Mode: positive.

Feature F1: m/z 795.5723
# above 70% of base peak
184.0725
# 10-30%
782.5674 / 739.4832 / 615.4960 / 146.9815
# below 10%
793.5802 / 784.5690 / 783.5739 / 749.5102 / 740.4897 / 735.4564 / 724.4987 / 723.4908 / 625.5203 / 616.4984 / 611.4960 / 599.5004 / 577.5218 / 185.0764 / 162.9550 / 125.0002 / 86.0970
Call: Best ion formula, uncertain: C45H81NO8P+. RT 9.2 min.

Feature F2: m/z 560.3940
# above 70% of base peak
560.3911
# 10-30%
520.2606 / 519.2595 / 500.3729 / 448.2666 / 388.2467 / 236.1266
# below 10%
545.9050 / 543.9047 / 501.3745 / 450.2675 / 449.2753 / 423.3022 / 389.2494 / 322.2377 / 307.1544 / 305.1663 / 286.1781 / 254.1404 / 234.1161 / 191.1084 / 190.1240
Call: Best ion formula, uncertain: C31H55NNaO6+. A better scan would help confirm this. RT 9.8 min.

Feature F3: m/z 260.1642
# above 70% of base peak
260.1630 [C16H22NO2+ (precursor)]
# 30-70%
175.0620 [C10H9NO2+•]
# 10-30%
176.0696 [C10H10NO2+ (piece *Cc1nc2ccccc2c(O)c1O)]
# below 10%
218.0565 / 151.9839 / 134.0615 / 116.9816 / 98.9757 / 59.9039
Call: [M+H]+ of C16H21NO2, probably 2-heptyl-3-hydroxy-4(1H)-Quinolone, CCCCCCCc1nc2ccccc2c(O)c1O. Class: Quinolines and derivatives. A better scan would help confirm this. RT 7.8 min.
Possible structures for C16H21NO2 [M+H]+ (probability): 2-heptyl-3-hydroxy-4(1H)-Quinolone, CCCCCCCc1nc2ccccc2c(O)c1O 0.78 | something else 0.22

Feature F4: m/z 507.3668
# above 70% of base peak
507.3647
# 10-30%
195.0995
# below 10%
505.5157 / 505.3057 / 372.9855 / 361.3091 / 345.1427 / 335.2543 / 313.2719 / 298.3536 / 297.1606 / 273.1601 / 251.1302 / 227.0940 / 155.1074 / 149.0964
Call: Ion formula C28H52NaO6+; adduct and structure open. A better scan would help confirm this. RT 9.7 min.

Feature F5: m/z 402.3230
# above 70% of base peak
402.3241 [C23H40N5O+ (precursor)] / 136.0617 [C5H6N5+]
# 10-30%
228.7888 / 184.0768
# below 10%
339.2171 / 284.2648 / 282.0760 / 264.2748 / 255.1013 / 251.0444 / 243.0518 / 231.1600 [C13H19N4+] / 203.1067 / 181.0247 / 155.1391 / 150.0764 [C6H8N5+] / 139.1102 / 137.0612 / 87.0448
Call: C23H40N5O+; most likely C23H39N5O as [M+H]+. No structure assigned. A better scan would help confirm this. RT 8.1 min.
Possible structures for C23H39N5O [M+H]+ (probability): CCCCCCCCCCCCCCCCCC(=O)Nc1ncnc2nc[nH]c12 (in silico) 0.15 | something else 0.85

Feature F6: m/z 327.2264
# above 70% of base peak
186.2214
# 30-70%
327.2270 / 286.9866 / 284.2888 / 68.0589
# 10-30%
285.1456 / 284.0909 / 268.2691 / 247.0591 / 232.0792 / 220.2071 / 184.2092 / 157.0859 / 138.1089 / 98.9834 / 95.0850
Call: No confident match or formula. RT 9.1 min.

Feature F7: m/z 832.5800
# above 70% of base peak
184.0729
# 10-30%
832.5855 [C46H84NNaO8P+ (precursor)] / 773.5074 [C43H75NaO8P+ (C3H9N lost)] / 649.5139 / 146.9814 [C2H5NaO4P+]
# below 10%
775.5259 / 774.5121 / 650.5217 [C37H74NNaO4P+] / 628.5375 / 627.5359 / 341.3055 / 203.1805 / 185.0770 / 86.0961 [C5H12N+]
Call: Best ion formula, uncertain: C46H84NNaO8P+. Class: Glycerophospholipids. RT 8.0 min.

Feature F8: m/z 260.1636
# above 70% of base peak
260.1650 [C16H22NO2+ (precursor)]
# 30-70%
175.0627 [C10H9NO2+•]
# 10-30%
188.0702 [C11H10NO2+ (C5H12 lost)]
# below 10%
196.1401 / 191.0888 / 176.0694 [C10H10NO2+ (C6H12 lost)] / 155.1447 / 147.0659 / 130.0650 [C9H8N+] / 86.0577 / 84.0423
Call: Tentatively 2-heptyl-3-hydroxy-4(1H)-Quinolone, CCCCCCCc1nc2ccccc2c(O)c1O (C16H21NO2, [M+H]+). Class: Quinolines and derivatives. RT 9.8 min.
Possible structures for C16H21NO2 [M+H]+ (probability): 2-heptyl-3-hydroxy-4(1H)-Quinolone, CCCCCCCc1nc2ccccc2c(O)c1O 0.60 | 2-heptan-2-yl-3-hydroxy-1H-quinolin-4-one, CCCCCC(C)c1[nH]c2ccccc2c(=O)c1O 0.05 | something else 0.35

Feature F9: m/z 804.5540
# above 70% of base peak
146.9816
# 30-70%
749.5098 [C43H74O8P+ (C3H5N lost)] / 625.5169 / 184.0737 [C5H15NO4P+]
# 10-30%
804.5541 [C46H79NO8P+ (precursor)] / 745.4791 [C43H70O8P+ (C3H9N lost)] / 621.4845 / 603.5330 [C39H71O4+]
# below 10%
802.5406 / 750.5054 [C42H73NO8P+ (C4H6 lost)] / 748.5062 / 747.4938 / 746.4818 / 650.5244 / 626.5236 [C37H73NO4P+] / 623.4948 / 622.4877 / 604.5453 / 600.5100 / 599.5056 / 465.2346 / 86.0964 [C5H12N+]
Call: Best ion formula, uncertain: C46H79NO8P+. Class: Glycerophospholipids. A better scan would help confirm this. RT 9.7 min.

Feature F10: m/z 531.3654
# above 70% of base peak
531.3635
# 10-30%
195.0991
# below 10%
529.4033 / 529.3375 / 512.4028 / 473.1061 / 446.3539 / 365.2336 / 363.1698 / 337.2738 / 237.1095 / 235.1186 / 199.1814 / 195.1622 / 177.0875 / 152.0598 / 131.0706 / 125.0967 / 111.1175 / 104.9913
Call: Best ion formula, uncertain: C30H52NaO6+. RT 9.4 min.

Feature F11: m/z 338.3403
# above 70% of base peak
135.1158 [C10H15+] / 97.1010 [C7H13+] / 95.0847 [C7H11+]
# 30-70%
338.3403 [C22H44NO+ (precursor)] / 303.3031 [C22H39+ (H2O + NH3 lost)] / 163.1471 [C12H19+] / 149.1319 [C11H17+] / 125.0959 [C8H13O+] / 121.1012 [C9H13+] / 114.0916 [C6H12NO+] / 111.1160 [C8H15+] / 111.0798 [C7H11O+] / 109.1004 [C8H13+] / 107.0848 [C8H11+] / 100.0748 [C5H10NO+] / 97.0647 [C6H9O+] / 93.0693 [C7H9+] / 83.0853 [C6H11+] / 81.0692 [C6H9+] / 69.0694 [C5H9+]
# 10-30%
139.1113 [C9H15O+] / 86.0583
Call: C22H44NO+; most likely C22H43NO as [M+H]+. No structure assigned. Class: Fatty Acyls. RT 10.0 min.

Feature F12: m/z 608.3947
# above 70% of base peak
184.0734 [C5H15NO4P+]
# 10-30%
608.3989 / 341.3064 / 185.0780
# below 10%
577.5241 / 561.9154 / 543.9274 / 525.8946 / 489.3408 / 478.3349 / 468.3786 / 467.3710 [C28H51O5+] / 449.3743 / 413.7483 / 281.1323 / 262.1398 / 186.0762 / 155.1101 / 131.0975 / 124.9975 / 99.0433 / 86.0975
Call: Best ion formula, uncertain: C30H59NO9P+. A better scan would help confirm this. RT 7.9 min.

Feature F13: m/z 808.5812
# above 70% of base peak
184.0731 [C5H15NO4P+]
# 30-70%
808.5814 / 146.9814
# 10-30%
750.5114 / 749.5094 [C43H74O8P+ (C3H9N lost)] / 625.5165 / 603.5325 [C39H71O4+]
# below 10%
751.5154 / 627.5318 / 626.5186 / 605.5427 / 604.5362 / 185.0769 / 86.0962 [C5H12N+]
Call: Likely the lipid PC 38:5 (C46H82NO8P, [M+H]+). A better scan would help confirm this. RT 9.8 min.

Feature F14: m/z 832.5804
# above 70% of base peak
184.0729
# 30-70%
832.5828 [C46H84NNaO8P+ (precursor)]
# 10-30%
774.5130 / 773.5085 [C43H75NaO8P+ (C3H9N lost)] / 650.5200 [C37H74NNaO4P+] / 649.5173 / 146.9820 [C2H5NaO4P+]
# below 10%
830.5580 / 775.5220 [C43H77NaO8P+ (C3H7N lost)] / 652.5302 / 651.5286 / 627.5330 / 341.3052 / 185.0763 / 86.0958 [C5H12N+]
Call: Best ion formula, uncertain: C46H84NNaO8P+. Class: Glycerophospholipids. RT 8.8 min.

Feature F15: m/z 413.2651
# above 70% of base peak
413.2661 [C24H38NaO4+ (precursor)]
# 30-70%
301.1411 [C16H22NaO4+]
# 10-30%
302.1468 / 189.0162 [C8H6NaO4+]
# below 10%
411.3466 / 345.1895 / 320.2545 / 319.1555 / 317.1477 / 281.1322 / 253.1338 / 244.2629 / 223.0927 [C10H16NaO4+] / 217.2042 / 210.1508 / 166.0461 / 145.1020 / 139.0763 / 81.0714
Call: Tentatively Diisooctyl phthalate, CC(C)CCCCCOC(=O)c1ccccc1C(=O)OCCCCCC(C)C or a related isomer (C24H38O4, [M+Na]+). Class: Benzene and substituted derivatives. RT 9.9 min.
Possible structures for C24H38O4 [M+Na]+ (probability): Dioctyl Phthalate, CCCCCCCCOC(=O)c1ccccc1C(=O)OCCCCCCCC 0.30 | Diisooctyl phthalate, CC(C)CCCCCOC(=O)c1ccccc1C(=O)OCCCCCC(C)C 0.06 | something else 0.64

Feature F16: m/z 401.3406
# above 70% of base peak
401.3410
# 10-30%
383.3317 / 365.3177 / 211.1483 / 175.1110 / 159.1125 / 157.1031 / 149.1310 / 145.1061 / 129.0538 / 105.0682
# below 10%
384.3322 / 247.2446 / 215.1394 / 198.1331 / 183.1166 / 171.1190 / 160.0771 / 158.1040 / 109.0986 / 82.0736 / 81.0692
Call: Neutral losses: 2 H2O to 365.3177. RT 9.6 min.

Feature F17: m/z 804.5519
# above 70% of base peak
184.0731 [C5H15NO4P+] / 146.9815
# 30-70%
749.5092 [C43H74O8P+ (C3H5N lost)] / 625.5158
# 10-30%
804.5507 [C46H79NO8P+ (precursor)] / 746.4828 [C43H71O8P+•] / 745.4755 [C43H70O8P+ (C3H9N lost)] / 626.5201 / 621.4852 / 603.5359 / 86.0963 [C5H12N+]
# below 10%
782.5656 / 750.5087 [C42H73NO8P+ (C4H6 lost)] / 747.4965 [C43H72O8P+ (C3H7N lost)] / 723.4962 / 623.5011 / 622.4881 / 604.5411 / 599.5015 / 465.2392 / 313.2775 / 185.0786
Call: Ion formula C46H79NO8P+; adduct and structure open. Class: Glycerophospholipids. A better scan would help confirm this. RT 9.2 min.

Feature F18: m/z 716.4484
# above 70% of base peak
716.4453 [C35H68NNaO10P+ (precursor)] / 657.3734 [C32H59NaO10P+ (C3H9N lost)] / 533.3835 [C32H53O6+]
# 30-70%
658.3793 / 577.5178 / 534.3871 / 184.0732
# 10-30%
578.5259 / 575.5056 / 146.9819 [C2H5NaO4P+]
# below 10%
659.3793 / 576.5048 / 535.3895 / 512.4020 / 511.3999 [C30H55O6+] / 373.1038 / 313.2705 / 308.2949 [C20H38NO+] / 239.2359 [C16H31O+] / 185.0757 / 171.1004 [C9H15O3+] / 125.0963 [C8H13O+]
Call: Best ion formula, uncertain: C35H68NNaO10P+. RT 8.2 min.

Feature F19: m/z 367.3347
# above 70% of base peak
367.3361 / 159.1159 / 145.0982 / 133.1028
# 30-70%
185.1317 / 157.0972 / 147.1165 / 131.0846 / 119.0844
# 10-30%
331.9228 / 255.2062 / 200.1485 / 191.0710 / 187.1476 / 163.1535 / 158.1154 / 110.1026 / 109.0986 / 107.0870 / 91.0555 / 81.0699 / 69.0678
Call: Best ion formula, uncertain: C27H43+. Some main peaks are unassigned, so the spectrum may be mixed. RT 9.4 min.

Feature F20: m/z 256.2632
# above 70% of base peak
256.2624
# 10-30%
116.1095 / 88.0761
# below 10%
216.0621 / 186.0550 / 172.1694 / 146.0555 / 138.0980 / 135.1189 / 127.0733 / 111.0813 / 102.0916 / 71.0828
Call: C16H34NO+; most likely C16H33NO as [M+H]+. No structure assigned. RT 8.3 min.

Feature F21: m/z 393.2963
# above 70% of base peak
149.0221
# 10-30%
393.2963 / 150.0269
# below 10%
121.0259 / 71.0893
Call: Ion formula C22H42NaO4+; adduct and structure open. A better scan would help confirm this. RT 9.9 min.

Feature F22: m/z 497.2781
# above 70% of base peak
497.2780 [C24H41N4O5S+ (precursor)]
# 10-30%
441.2167 [C20H33N4O5S+ (C4H8 lost)]
# below 10%
495.3600 / 442.2095 / 439.2997 / 385.1551 [C16H25N4O5S+] / 336.2707 [C21H38NS+] / 327.3382 / 325.2256 / 325.1800 / 313.2737 [C19H37O3+] / 310.3103 / 284.0880 / 283.1097 [C13H19N2O3S+] / 269.1543 [C18H21O2+] / 237.1092 / 235.0482 [C6H11N4O4S+] / 199.1321 [C11H19O3+] / 195.0610 / 184.0748 / 147.1190 [C8H19S+] / 135.0783 [C7H9N3+•]
Call: Tentatively Cc1c(C)c(S(=O)(=O)NC(N)=NCCCC(N)C(=O)OC(C)(C)C)c(C)c2c1OC(C)(C)CC2 (C24H40N4O5S, [M+H]+). A better scan would help confirm this. RT 10.0 min.
Possible structures for C24H40N4O5S [M+H]+ (probability): Cc1c(C)c(S(=O)(=O)NC(N)=NCCCC(N)C(=O)OC(C)(C)C)c(C)c2c1OC(C)(C)CC2 0.51 | Cc1c(C)c(S(=O)(=O)NC(N)=NCCCCNC(=O)OC(C)(C)C)c(C)c2c1OC(C)(C)CC2 0.04 | something else 0.45

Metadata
Instrument: impact
Setting: static 24-well plate, 37 C
Run type: medium control
Time: 72 h
Medium: Winstanley artificial sputum medium
Dataset: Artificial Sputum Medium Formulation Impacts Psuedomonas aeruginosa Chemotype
Tags: artificial sputum medium, ASM, Biofilm
